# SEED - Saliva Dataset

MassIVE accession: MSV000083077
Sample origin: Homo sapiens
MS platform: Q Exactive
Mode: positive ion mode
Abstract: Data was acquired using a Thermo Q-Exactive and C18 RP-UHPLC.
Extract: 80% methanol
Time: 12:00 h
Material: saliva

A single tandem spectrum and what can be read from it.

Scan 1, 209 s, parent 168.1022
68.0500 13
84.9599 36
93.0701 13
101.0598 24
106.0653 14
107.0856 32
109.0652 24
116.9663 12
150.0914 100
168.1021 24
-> Tentatively 5-pyrrol-1-ylpentanoic acid, O=C(O)CCCCn1cccc1 (C9H13NO2, [M+H]+). Estimated probability 0.65.
Assigned peaks: 168.1021 = precursor | 150.0914 = C9H12NO+ (H2O lost) | 109.0652 = C7H9O+ (C2H5NO lost) | 107.0856 = C8H11+ (CH3NO2 lost) | 106.0653 = C7H8N+ (C2H6O2 lost) | 101.0598 = C5H9O2+ (C4H5N lost) | 93.0701 = C7H9+ (C2H5NO2 lost) | 68.0500 = C4H6N+
Chance of each structure for C9H13NO2 [M+H]+: 5-pyrrol-1-ylpentanoic acid, O=C(O)CCCCn1cccc1 0.65 | 3-pyrrol-1-ylpentanoic acid, CCC(CC(=O)O)n1cccc1 0.04 | 3-methyl-4-(1H-pyrrol-2-yl)butanoic acid, CC(CC(=O)O)Cc1ccc[nH]1 0.04 | 3-methyl-4-(1H-pyrrol-3-yl)butanoic acid, CC(CC(=O)O)Cc1cc[nH]c1 0.03 | none of these 0.24
